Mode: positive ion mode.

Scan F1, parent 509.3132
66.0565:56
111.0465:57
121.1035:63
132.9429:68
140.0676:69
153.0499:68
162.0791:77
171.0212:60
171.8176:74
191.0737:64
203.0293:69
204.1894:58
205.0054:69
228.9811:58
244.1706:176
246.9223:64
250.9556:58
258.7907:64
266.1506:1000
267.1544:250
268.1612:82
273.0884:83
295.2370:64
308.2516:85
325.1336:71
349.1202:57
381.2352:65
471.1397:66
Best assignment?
Best ion formula, uncertain: C32H42N2NaO2+. This scan alone may not settle the call. RT 5.4 min.
Peak formulas, by exact mass: m/z 140.0676 C5H11NNaO2+; m/z 244.1706 C16H22NO+; m/z 266.1506 C16H21NNaO+; m/z 273.0884 C17H14NaO2+; m/z 325.1336 C20H18N2NaO+; m/z 381.2352 C27H29N2+

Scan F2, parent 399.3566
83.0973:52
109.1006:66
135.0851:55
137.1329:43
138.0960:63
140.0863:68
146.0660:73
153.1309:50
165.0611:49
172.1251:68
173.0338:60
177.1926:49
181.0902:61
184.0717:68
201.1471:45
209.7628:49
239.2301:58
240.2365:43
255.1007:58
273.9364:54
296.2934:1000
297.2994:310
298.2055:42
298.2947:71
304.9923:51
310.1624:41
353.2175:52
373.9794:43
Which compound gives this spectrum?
Ion C23H47N2O3+, likely [M+H]+ of C23H46N2O3; structure open. RT 6.7 min.
Peak formulas, by exact mass: m/z 109.1006 C8H13+; m/z 137.1329 C10H17+; m/z 201.1471 C11H21O3+; m/z 296.2934 C19H38NO+
Structure candidates for C23H46N2O3 [M+H]+, most likely first: pendecamaine, CCCCCCCCCCCCCCCC(=O)NCCC[N+](C)(C)CC(=O)[O-], p=49%; none of these, p=51%

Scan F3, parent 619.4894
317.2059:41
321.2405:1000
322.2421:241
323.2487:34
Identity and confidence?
Best ion formula, uncertain: C36H68NaO6+. RT 7.2 min.

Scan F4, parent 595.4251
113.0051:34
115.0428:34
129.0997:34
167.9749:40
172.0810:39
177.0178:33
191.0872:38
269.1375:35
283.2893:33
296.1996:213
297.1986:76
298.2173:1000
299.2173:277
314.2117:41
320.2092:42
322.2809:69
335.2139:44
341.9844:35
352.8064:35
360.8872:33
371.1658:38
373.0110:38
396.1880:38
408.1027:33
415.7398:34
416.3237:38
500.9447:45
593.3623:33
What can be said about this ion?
Best ion formula, uncertain: C40H55N2O2+. This scan alone may not settle the call. RT 6.6 min.
Peak formulas, by exact mass: m/z 296.1996 C20H26NO+; m/z 297.1986 C19H25N2O+; m/z 298.2173 C20H28NO+; m/z 314.2117 C20H28NO2+; m/z 335.2139 C22H27N2O+

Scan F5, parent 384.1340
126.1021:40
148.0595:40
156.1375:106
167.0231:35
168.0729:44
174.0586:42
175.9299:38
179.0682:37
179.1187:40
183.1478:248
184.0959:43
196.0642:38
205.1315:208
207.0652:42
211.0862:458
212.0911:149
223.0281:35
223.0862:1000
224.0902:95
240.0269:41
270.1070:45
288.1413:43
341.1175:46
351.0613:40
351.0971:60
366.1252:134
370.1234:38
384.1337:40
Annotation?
Losses from the precursor: H2O to 366.1252. RT 4.0 min.

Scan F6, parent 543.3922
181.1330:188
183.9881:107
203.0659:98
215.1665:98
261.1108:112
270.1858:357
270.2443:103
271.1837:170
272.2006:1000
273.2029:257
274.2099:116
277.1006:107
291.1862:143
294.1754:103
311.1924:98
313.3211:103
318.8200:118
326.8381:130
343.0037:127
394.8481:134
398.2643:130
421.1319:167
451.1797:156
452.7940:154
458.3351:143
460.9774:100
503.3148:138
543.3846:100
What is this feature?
Best ion formula, uncertain: C36H51N2O2+. This scan alone may not settle the call. RT 6.4 min.

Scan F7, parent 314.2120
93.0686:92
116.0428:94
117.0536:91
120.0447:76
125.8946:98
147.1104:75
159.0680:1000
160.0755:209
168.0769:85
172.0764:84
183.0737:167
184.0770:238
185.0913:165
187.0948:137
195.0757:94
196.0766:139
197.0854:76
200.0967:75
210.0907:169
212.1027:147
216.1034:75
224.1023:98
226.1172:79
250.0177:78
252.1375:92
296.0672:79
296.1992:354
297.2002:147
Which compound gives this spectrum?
Ion C20H28NO2+, likely [M+H]+ of C20H27NO2; structure open. RT 5.7 min.
Peak formulas, by exact mass: m/z 93.0686 C7H9+; m/z 120.0447 C7H6NO+; m/z 160.0755 C10H10NO+; m/z 172.0764 C11H10NO+; m/z 184.0770 C12H10NO+; m/z 216.1034 C13H14NO2+ (loss of C7H14); m/z 252.1375 C17H18NO+ (loss of C3H10O); m/z 296.1992 C20H26NO+ (loss of H2O)

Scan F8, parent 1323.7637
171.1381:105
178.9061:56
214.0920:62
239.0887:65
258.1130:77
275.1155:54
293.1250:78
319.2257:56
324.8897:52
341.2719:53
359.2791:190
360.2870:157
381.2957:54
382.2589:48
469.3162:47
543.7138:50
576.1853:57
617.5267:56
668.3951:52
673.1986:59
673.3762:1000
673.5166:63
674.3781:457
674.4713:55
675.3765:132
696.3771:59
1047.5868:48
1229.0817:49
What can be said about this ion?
Best ion formula, uncertain: C64H116NaO26+. Another ion of the same compound would help confirm this. Much of the strong signal is not assigned to this ion. RT 7.0 min.

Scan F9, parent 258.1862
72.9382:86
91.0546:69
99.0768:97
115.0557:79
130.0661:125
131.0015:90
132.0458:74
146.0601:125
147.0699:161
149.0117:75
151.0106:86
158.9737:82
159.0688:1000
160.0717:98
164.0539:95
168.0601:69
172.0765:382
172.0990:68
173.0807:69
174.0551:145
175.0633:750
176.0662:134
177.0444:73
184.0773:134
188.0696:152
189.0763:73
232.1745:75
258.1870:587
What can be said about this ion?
Ion C17H24NO+, likely [M+H]+ of C17H23NO; structure open. This scan alone may not settle the call. RT 6.0 min.
Peak formulas, by exact mass: m/z 91.0546 C7H7+; m/z 130.0661 C9H8N+; m/z 146.0601 C9H8NO+; m/z 172.0765 C11H10NO+ (loss of C6H14); m/z 258.1870 C17H24NO+ precursor
Structure candidates for C17H23NO [M+H]+, most likely first: 2-n-octyl-4-hydroxyquinoline, CCCCCCCCc1cc(=O)c2ccccc2[nH]1, p=11%; none of these, p=89%

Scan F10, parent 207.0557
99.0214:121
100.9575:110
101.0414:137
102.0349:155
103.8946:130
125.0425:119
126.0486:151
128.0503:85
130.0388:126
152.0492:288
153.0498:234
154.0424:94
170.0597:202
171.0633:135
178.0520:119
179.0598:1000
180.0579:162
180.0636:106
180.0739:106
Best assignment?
Ion formula C13H7N2O+; adduct and structure open. Much of the strong signal is not assigned to this ion. RT 4.4 min.

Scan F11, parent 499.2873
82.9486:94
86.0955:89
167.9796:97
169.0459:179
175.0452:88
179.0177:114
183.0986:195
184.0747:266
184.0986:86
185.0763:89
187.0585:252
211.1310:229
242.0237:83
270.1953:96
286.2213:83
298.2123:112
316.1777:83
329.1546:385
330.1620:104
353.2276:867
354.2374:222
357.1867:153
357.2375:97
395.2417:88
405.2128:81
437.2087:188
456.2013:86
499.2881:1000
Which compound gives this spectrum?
Losses from the precursor: C6H10O4 to 353.2276. Small ions: 86.0955 C5H12N+. RT 6.7 min.

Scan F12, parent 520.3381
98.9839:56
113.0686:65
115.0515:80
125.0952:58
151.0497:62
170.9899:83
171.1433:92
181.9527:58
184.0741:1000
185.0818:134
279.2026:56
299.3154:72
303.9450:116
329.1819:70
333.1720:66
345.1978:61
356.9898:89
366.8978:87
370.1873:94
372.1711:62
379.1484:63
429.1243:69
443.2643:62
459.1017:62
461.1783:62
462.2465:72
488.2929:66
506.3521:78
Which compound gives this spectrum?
Tentatively the lipid LPC 18:2 (C26H50NO7P, [M+H]+). RT 6.4 min.
Peak formulas, by exact mass: m/z 98.9839 H4O4P+; m/z 125.0952 C8H13O+; m/z 184.0741 C5H15NO4P+; m/z 185.0818 C9H13O4+

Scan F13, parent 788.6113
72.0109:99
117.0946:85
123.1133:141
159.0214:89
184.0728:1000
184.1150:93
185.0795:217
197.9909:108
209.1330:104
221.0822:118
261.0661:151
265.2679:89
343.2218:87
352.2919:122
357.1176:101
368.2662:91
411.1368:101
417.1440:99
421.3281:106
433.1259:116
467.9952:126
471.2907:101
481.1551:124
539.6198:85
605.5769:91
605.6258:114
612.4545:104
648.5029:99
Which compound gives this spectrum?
Tentatively the lipid PC 36:1 (C44H86NO8P, [M+H]+). This scan alone may not settle the call. RT 7.1 min.
Peak formulas, by exact mass: m/z 159.0214 C6H8O3P+; m/z 184.0728 C5H15NO4P+; m/z 185.0795 C9H13O4+; m/z 209.1330 C16H17+; m/z 221.0822 C12H13O4+; m/z 261.0661 C14H14O3P+; m/z 343.2218 C15H36O6P+; m/z 421.3281 C26H45O4+; m/z 605.6258 C41H81O2+

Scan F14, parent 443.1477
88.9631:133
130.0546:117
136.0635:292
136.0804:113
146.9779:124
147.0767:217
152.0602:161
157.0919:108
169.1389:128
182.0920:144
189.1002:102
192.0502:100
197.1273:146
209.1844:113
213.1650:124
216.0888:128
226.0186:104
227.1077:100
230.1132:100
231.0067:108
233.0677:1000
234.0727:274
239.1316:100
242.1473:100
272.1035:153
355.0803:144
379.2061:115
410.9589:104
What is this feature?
Tentatively Pyocyanin, C[n+]1c2ccccc2nc2c([O-])cccc21 (C13H10N2O, [2M+Na]+). Another ion of the same compound would help confirm this. RT 2.7 min.
Peak formulas, by exact mass: m/z 182.0920 C8H12N3O2+; m/z 227.1077 C15H15O2+; m/z 233.0677 C13H10N2NaO+; m/z 272.1035 C17H15NNaO+

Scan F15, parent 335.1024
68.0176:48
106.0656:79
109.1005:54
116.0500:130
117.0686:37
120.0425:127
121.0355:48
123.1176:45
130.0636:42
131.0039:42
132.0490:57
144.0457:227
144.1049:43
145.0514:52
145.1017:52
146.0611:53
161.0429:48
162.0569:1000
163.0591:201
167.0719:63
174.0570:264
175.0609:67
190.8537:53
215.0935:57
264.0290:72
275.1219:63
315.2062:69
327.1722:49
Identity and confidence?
Small ions: 145.1017 C11H13+, 116.0500 C8H6N+, 106.0656 C7H8N+. RT 5.7 min.

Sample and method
Study organism: Homo sapiens
Mass spectrometer: maXis
Study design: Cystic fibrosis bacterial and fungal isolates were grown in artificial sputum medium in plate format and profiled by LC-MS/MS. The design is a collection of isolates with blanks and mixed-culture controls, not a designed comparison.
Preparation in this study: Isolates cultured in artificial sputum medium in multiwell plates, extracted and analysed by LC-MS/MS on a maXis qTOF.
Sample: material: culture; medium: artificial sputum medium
Title: CF Strains ASM Media
